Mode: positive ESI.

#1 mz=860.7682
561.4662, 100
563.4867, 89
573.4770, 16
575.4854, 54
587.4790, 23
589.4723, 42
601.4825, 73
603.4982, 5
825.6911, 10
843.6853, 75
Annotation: The ion is C54H102NO6+. Much of the strong signal is not assigned to this ion. It comes off at 1640 s.

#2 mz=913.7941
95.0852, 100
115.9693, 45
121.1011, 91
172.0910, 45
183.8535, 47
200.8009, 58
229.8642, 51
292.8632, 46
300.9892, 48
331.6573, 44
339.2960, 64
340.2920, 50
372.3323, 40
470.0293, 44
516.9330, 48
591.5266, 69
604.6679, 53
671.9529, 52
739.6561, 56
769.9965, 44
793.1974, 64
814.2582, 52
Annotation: Tentative composition C57H105N2O6+. Another ion of the same compound would help confirm this. It comes off at 1640 s.

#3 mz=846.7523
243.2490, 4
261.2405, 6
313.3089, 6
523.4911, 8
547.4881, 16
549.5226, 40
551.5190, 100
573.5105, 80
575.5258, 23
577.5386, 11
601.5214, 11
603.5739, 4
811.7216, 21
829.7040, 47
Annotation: The ion is C53H100NO6+. This scan alone may not settle the call. It comes off at 1641 s.

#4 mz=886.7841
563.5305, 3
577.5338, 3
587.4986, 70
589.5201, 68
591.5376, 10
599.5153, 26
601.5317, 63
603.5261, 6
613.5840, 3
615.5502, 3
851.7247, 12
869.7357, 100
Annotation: The ion is C56H104NO6+. This scan alone may not settle the call. It comes off at 1644 s.

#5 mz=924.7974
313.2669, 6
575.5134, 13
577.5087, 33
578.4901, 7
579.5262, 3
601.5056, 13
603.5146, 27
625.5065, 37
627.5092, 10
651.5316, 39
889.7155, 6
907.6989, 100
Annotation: Tentative composition C59H106NO6+. Much of the strong signal is not assigned to this ion. It comes off at 1645 s.

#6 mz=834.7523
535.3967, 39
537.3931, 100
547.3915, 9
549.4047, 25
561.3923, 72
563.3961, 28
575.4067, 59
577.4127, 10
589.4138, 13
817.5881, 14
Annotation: The ion is C52H100NO6+. This scan alone may not settle the call. Much of the strong signal is not assigned to this ion. It comes off at 1646 s.

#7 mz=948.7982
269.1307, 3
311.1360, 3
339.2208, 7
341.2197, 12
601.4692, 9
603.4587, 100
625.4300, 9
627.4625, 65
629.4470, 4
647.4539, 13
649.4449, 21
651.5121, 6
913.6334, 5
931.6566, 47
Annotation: Tentative composition C61H106NO6+. It comes off at 1646 s.

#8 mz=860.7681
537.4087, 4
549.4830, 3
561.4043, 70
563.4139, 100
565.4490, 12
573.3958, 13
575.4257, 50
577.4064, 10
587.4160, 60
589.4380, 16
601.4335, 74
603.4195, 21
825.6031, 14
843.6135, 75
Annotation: Tentative composition C54H102NO6+. This scan alone may not settle the call. Much of the strong signal is not assigned to this ion. It comes off at 1648 s.

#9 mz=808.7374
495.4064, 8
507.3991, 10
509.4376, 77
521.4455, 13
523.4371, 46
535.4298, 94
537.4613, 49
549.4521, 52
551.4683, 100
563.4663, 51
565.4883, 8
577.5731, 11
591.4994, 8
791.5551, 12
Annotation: Tentative composition C50H98NO6+. Much of the strong signal is not assigned to this ion. It comes off at 1649 s.

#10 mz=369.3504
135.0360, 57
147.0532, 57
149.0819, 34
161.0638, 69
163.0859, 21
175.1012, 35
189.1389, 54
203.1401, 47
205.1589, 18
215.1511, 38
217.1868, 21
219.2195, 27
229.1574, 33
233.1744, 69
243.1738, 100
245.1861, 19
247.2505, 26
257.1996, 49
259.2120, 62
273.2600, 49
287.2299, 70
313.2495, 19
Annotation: The ion is C27H45+. This scan alone may not settle the call. Much of the strong signal is not assigned to this ion. It comes off at 1650 s.

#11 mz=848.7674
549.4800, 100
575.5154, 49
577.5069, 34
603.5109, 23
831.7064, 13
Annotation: The ion is C53H102NO6+. It comes off at 1652 s.

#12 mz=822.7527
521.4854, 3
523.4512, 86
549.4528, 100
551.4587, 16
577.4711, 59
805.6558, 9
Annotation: Tentative composition C51H100NO6+. Much of the strong signal is not assigned to this ion. It comes off at 1652 s.

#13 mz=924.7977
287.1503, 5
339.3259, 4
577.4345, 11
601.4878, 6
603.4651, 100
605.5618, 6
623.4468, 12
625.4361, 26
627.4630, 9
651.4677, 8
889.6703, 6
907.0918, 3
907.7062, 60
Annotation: The ion is C59H106NO6+. This scan alone may not settle the call. It comes off at 1654 s.

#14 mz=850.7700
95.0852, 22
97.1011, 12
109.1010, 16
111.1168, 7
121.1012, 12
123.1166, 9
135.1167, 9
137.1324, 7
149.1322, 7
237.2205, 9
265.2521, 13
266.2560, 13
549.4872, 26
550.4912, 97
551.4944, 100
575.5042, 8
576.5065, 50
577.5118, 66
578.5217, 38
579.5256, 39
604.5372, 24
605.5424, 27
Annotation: Small ions: 149.1322 C11H17+, 137.1324 C10H17+, 135.1167 C10H15+, 123.1166 C9H15+, 121.1012 C9H13+, 111.1168 C8H15+, 109.1010 C8H13+, 97.1011 C7H13+, 95.0852 C7H11+. It comes off at 1654 s.

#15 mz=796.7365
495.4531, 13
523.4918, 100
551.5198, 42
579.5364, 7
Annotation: Tentative composition C49H98NO6+. It comes off at 1655 s.

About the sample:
Species: Homo sapiens
Instrument: LTQ Velos ETD
Study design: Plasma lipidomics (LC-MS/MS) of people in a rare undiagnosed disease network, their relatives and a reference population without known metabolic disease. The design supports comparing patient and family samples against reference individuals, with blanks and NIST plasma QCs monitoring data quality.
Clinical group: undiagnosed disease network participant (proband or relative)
Material: blood plasma
Method: LC-MS/MS lipidomics positive mode
Study: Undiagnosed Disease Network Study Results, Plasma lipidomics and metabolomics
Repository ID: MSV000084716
